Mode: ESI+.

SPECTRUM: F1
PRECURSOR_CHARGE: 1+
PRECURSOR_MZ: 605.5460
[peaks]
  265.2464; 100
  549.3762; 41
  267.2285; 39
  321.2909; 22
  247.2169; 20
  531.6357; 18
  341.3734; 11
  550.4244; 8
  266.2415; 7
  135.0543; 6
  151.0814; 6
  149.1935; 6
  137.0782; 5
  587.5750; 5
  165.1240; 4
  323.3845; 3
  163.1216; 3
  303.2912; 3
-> Best ion formula, uncertain: C39H73O4+. Observed at 35.8 min.

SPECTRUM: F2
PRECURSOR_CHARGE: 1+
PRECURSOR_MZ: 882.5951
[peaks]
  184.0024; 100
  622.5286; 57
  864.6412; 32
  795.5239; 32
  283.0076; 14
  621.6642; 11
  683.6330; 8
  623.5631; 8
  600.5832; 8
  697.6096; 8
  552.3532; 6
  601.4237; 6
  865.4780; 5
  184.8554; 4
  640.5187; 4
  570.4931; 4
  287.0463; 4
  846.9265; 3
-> Best ion formula, uncertain: C52H85NO8P+. A better scan would help confirm this. Estimated probability 0.73. Observed at 35.8 min.
Peak formulas, by exact mass: 795.5239 = C48H76O7P+; 697.6096 = C46H81O4+

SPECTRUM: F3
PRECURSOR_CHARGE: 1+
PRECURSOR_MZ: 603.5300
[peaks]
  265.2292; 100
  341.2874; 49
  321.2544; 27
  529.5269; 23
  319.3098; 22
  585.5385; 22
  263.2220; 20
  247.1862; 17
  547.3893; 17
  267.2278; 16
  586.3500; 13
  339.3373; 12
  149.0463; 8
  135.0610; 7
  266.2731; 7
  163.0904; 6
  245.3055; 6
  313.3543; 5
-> Best ion formula, uncertain: C39H71O4+. A better scan would help confirm this. Observed at 35.9 min.

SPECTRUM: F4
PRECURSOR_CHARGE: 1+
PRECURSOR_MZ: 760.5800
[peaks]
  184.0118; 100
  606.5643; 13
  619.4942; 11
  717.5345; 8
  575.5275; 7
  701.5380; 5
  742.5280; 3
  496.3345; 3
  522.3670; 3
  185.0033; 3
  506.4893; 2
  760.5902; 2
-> Best ion formula, uncertain: C42H83NO8P+. A better scan would help confirm this. Estimated probability 0.71. Observed at 36.1 min.
Peak formulas, by exact mass: 717.5345 = C40H78O8P+

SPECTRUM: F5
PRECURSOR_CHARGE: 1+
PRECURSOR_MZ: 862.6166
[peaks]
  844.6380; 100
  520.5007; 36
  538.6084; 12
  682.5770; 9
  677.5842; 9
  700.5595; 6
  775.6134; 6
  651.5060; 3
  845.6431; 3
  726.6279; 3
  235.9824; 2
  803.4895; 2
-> Best ion formula, uncertain: C46H88NO13+. Much of the strong signal is not assigned to this ion. Observed at 36.3 min.

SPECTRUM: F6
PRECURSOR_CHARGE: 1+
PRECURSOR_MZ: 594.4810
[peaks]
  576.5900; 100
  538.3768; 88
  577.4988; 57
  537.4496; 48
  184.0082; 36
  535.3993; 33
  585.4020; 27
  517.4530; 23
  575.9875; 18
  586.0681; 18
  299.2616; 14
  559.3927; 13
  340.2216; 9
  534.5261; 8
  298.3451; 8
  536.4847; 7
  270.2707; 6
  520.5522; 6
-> Ion formula C32H69NO6P+; adduct and structure open. A better scan would help confirm this. Observed at 36.4 min.

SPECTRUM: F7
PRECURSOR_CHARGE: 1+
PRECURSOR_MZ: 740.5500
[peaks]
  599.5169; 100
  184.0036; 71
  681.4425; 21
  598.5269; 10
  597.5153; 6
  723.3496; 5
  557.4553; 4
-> Likely the lipid PC O-34:4 (C42H78NO7P, [M+H]+). A better scan would help confirm this. Estimated probability 0.75. Observed at 36.5 min.
Peak formulas, by exact mass: 598.5269 = C36H73NO3P+

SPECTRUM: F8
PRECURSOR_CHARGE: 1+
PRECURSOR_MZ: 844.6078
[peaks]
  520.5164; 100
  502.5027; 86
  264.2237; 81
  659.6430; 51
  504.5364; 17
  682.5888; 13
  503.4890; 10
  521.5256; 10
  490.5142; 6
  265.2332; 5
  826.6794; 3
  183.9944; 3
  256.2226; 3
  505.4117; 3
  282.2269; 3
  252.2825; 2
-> Ion formula C46H86NO12+; adduct and structure open. A better scan would help confirm this. Observed at 36.6 min.

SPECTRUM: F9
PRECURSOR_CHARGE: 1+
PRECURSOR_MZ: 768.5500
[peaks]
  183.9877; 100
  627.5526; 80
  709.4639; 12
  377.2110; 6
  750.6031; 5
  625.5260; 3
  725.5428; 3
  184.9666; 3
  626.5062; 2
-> Best ion formula, uncertain: C43H79NO8P+. A better scan would help confirm this. Observed at 36.7 min.

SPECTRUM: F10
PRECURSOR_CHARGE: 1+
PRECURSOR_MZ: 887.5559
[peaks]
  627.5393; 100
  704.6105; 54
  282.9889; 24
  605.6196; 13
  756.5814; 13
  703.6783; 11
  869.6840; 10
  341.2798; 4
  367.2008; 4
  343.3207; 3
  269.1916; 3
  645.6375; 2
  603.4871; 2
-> Best ion formula, uncertain: C47H84O13P+. Observed at 36.7 min.

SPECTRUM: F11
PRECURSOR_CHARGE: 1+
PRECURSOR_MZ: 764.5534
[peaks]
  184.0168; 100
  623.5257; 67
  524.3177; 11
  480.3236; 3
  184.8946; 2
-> Best ion formula, uncertain: C44H79NO7P+. Observed at 37.6 min.

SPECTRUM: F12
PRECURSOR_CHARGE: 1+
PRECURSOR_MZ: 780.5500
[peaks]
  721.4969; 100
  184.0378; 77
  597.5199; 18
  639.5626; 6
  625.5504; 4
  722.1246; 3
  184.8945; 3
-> Likely the lipid PC 36:5 (C44H78NO8P, [M+H]+). A better scan would help confirm this. Estimated probability 0.76. Observed at 37.7 min.
Peak formulas, by exact mass: 721.4969 = C41H72NO7P+•; 625.5504 = C42H73O3+; 597.5199 = C40H69O3+; 184.0378 = C11H6NO2+

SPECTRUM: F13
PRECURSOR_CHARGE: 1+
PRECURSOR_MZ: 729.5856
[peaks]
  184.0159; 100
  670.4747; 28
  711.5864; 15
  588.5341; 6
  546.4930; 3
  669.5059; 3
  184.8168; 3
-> Best ion formula, uncertain: C41H82N2O6P+. A better scan would help confirm this. Observed at 37.9 min.

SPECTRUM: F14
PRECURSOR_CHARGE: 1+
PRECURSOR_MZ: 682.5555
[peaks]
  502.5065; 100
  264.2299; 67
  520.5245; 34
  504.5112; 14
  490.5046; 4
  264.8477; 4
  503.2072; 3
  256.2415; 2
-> Reads as inorganic or metal-containing ion. Estimated probability 0.80. Observed at 38.6 min.

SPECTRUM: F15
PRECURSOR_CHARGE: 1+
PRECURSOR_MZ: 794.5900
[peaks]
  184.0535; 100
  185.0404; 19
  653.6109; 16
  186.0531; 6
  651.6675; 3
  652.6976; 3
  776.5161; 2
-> Best ion formula, uncertain: C46H83NO7P+. The selected precursor is its M+2 isotope peak. Observed at 38.7 min.

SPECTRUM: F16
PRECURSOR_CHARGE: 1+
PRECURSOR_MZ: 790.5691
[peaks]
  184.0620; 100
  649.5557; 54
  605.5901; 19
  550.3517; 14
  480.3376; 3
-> Best ion formula, uncertain: C46H81NO7P+. A better scan would help confirm this. Observed at 39.9 min.

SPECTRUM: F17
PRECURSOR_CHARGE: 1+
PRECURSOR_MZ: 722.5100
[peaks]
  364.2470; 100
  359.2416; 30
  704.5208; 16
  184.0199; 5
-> Candidate ion formulas, none certain: C39H73NNaO9+ 0.08. Observed at 39.9 min.

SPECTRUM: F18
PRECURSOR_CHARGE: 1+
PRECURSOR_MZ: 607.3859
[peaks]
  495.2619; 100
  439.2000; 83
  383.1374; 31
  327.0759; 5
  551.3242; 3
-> C38H56O4P+; most likely C38H55O4P as [M+H]+. No structure assigned. Class: Organic phosphoric acids and derivatives. Estimated probability 0.87. Observed at 40.1 min.
Peak formulas, by exact mass: 495.2619 = C30H40O4P+; 439.2000 = C26H32O4P+; 383.1374 = C22H24O4P+; 327.0759 = C18H16O4P+
Ranked candidates for C38H55O4P [M+H]+: CC(C)(C)c1ccc(OP(=O)(Oc2ccc(C(C)(C)C)cc2C(C)(C)C)Oc2ccc(C(C)(C)C)cc2C(C)(C)C)cc1 (in silico) (16%); (2-tert-butylphenyl) bis(2,4-ditert-butylphenyl) phosphate, CC(C)(C)c1ccc(OP(=O)(Oc2ccccc2C(C)(C)C)Oc2ccc(C(C)(C)C)cc2C(C)(C)C)c(C(C)(C)C)c1 (4%); other (80%)

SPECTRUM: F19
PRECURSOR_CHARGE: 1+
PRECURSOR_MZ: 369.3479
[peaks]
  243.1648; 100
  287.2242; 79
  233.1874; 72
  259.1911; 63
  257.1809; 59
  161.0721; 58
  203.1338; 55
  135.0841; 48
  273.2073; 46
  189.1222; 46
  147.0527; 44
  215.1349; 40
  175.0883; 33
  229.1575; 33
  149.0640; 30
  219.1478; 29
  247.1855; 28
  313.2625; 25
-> Best ion formula, uncertain: C27H45+. A better scan would help confirm this. Much of the strong signal is not assigned to this ion. Observed at 40.2 min.

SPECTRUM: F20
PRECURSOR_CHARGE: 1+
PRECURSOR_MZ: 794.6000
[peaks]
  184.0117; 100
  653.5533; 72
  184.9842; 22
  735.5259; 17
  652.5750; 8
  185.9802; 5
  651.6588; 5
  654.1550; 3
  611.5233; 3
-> Best ion formula, uncertain: C46H85NO7P+. A better scan would help confirm this. Estimated probability 0.80. Observed at 40.5 min.
Peak formulas, by exact mass: 735.5259 = C43H76O7P+; 652.5750 = C40H79NO3P+

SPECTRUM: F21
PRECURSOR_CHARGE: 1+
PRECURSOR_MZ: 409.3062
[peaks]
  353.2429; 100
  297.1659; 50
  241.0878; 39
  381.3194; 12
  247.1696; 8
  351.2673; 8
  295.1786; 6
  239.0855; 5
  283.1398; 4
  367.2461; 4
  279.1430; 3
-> Best ion formula, uncertain: C28H41O2+. A better scan would help confirm this. Much of the strong signal is not assigned to this ion. Observed at 40.8 min.

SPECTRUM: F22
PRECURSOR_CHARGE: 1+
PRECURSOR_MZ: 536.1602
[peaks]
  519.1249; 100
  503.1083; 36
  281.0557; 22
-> Reads as siloxane background ion. A better scan would help confirm this. Estimated probability 0.93. Observed at 40.9 min.

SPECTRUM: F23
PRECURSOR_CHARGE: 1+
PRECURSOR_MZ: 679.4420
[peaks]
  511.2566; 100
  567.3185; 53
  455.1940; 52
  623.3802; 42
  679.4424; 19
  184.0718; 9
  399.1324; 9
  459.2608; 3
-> C42H64O5P+; most likely C42H63O5P as [M+H]+. No structure assigned. Class: Organic phosphoric acids and derivatives. Estimated probability 0.81. Observed at 41.0 min.
Peak formulas, by exact mass: 679.4424 = C42H64O5P+ (precursor); 623.3802 = C38H56O5P+; 567.3185 = C34H48O5P+; 511.2566 = C30H40O5P+; 455.1940 = C26H32O5P+; 399.1324 = C22H24O5P+

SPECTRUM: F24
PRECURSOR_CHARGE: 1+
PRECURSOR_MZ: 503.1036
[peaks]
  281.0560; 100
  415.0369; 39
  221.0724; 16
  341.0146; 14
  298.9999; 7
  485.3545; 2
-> Reads as siloxane background ion. A better scan would help confirm this. Estimated probability 0.93. Observed at 41.3 min.

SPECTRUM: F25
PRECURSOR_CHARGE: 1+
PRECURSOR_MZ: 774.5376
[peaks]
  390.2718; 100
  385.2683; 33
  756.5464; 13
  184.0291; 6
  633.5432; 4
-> Best ion formula, uncertain: C45H77NO7P+. Observed at 41.5 min.

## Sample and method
Source: Homo sapiens
Mass spectrometer: LTQ Orbitrap Velos
Preparation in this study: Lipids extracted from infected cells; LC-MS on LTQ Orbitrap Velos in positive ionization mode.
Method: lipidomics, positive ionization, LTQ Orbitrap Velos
Dose: MOI 5
Strain: 2B4
Treatment: mock infection
Material: cells
Time: 0 h post-infection
Study: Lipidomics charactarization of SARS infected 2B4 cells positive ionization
Keywords: proteomics
